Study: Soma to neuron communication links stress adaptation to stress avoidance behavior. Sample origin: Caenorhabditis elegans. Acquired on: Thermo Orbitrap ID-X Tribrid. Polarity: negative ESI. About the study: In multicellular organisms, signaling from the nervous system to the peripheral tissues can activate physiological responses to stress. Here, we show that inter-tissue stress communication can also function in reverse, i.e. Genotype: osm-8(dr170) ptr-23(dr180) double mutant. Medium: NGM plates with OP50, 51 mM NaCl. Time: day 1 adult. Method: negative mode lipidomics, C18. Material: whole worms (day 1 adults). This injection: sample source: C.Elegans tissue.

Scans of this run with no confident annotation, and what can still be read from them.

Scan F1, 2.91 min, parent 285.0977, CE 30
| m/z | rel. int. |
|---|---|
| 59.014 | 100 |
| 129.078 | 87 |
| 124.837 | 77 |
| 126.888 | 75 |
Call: Tentative composition C13H17O7-. The spectrum may be mixed.

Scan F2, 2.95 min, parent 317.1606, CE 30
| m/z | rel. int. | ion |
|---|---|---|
| 59.014 | 100 | C2H3O2- |
| 99.045 | 45 | C5H7O2- |
| 87.009 | 38 | C3H3O3- |
| 234.975 | 17 |  |
| 257.139 | 16 | C13H21O5- (loss of C2H4O2) |
| 57.035 | 15 | C3H5O- |
| 51.940 | 14 |  |
| 83.971 | 14 |  |
| 170.935 | 13 |  |
| 228.771 | 12 |  |
Call: Tentative composition C15H25O7-. Estimated probability 0.69.

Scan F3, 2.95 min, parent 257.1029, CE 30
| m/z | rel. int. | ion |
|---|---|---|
| 257.104 | 100 | precursor |
| 153.093 | 52 | C9H13O2- |
| 137.061 | 52 | C8H9O2- |
| 87.009 | 49 | C3H3O3- |
| 195.103 | 49 | C11H15O3- (loss of CH2O3) |
| 141.000 | 43 |  |
| 73.942 | 34 |  |
Call: Tentative composition C12H17O6-. Estimated probability 0.65. The spectrum may be mixed.

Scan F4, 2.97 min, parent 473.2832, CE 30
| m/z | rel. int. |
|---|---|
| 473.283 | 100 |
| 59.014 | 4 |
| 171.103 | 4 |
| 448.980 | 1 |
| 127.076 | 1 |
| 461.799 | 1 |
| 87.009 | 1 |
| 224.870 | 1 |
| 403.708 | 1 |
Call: No formula scored well. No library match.

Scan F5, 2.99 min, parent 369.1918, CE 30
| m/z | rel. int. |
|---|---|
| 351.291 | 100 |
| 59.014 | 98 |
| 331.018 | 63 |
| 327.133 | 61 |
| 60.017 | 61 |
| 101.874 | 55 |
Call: The ion is C19H29O7-. This ion alone may not settle the call. The spectrum may be mixed.

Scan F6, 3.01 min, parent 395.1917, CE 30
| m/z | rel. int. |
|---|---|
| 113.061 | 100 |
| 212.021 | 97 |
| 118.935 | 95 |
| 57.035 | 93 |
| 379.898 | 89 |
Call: Tentative composition C17H31O10-. This ion alone may not settle the call. The spectrum may be mixed.

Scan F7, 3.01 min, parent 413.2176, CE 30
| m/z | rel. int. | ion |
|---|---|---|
| 59.014 | 100 | C2H3O2- |
| 379.326 | 36 |  |
| 310.912 | 30 |  |
| 382.444 | 29 |  |
Call: Tentative composition C21H33O8-. Estimated probability 0.72. The spectrum may be mixed.

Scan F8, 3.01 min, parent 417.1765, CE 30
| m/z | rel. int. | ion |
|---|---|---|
| 59.014 | 100 | C2H3O2- |
| 114.801 | 21 |  |
| 97.758 | 21 |  |
| 311.448 | 21 |  |
| 214.421 | 18 |  |
Call: The ion is C19H29O10-. A better scan would help confirm this. Estimated probability 0.94. The spectrum may be mixed.

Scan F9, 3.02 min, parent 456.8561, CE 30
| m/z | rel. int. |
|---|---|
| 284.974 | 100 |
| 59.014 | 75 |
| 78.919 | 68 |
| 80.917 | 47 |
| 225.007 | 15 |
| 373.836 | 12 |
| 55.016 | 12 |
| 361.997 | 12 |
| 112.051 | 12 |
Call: Reads as inorganic or metal-containing ion. Estimated probability 0.80. The spectrum may be mixed.

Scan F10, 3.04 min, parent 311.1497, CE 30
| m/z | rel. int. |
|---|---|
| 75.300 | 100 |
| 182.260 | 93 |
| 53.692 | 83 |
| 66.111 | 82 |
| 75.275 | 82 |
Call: Tentative composition C16H23O6-. This ion alone may not settle the call. The spectrum may be mixed.

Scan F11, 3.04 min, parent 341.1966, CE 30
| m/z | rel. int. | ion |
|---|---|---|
| 59.014 | 100 | C2H3O2- |
| 83.077 | 85 |  |
Call: Tentative composition C18H29O6-. This ion alone may not settle the call. Estimated probability 0.82. The spectrum may be mixed.

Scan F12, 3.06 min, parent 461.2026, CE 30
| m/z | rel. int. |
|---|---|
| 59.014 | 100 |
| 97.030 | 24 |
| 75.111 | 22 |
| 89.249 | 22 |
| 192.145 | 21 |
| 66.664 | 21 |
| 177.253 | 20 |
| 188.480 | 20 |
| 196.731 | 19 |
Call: The ion is C21H33O11-. A better scan would help confirm this. Much of the strong signal is not assigned to this ion. The spectrum may be mixed.

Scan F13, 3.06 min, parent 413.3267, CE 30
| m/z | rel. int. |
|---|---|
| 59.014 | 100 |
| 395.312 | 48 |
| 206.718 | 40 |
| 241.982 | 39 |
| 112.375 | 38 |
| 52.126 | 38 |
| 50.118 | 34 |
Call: The ion is C24H45O5-. Much of the strong signal is not assigned to this ion. The spectrum may be mixed.

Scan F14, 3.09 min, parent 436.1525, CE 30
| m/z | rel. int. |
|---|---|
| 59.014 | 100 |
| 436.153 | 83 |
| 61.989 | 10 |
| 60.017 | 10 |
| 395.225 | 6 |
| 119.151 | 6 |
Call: Formula candidates: C21H27NO7P- 0.43. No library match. The spectrum may be mixed.

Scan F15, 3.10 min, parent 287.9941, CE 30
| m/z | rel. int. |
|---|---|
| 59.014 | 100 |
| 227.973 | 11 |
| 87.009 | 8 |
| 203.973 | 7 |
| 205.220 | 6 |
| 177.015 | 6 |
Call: Formula candidates: C8H8N3O5P2- 0.60; C6H11NO8PS- 0.22. The first would be C8H9N3O5P2 as [M-H]-. Under C8H8N3O5P2-: main product ions: 227.973 C6H4N3O3P2-, 203.973 C4H4N3O3P2-, 59.014 C2H3O2-. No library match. The spectrum may be mixed.
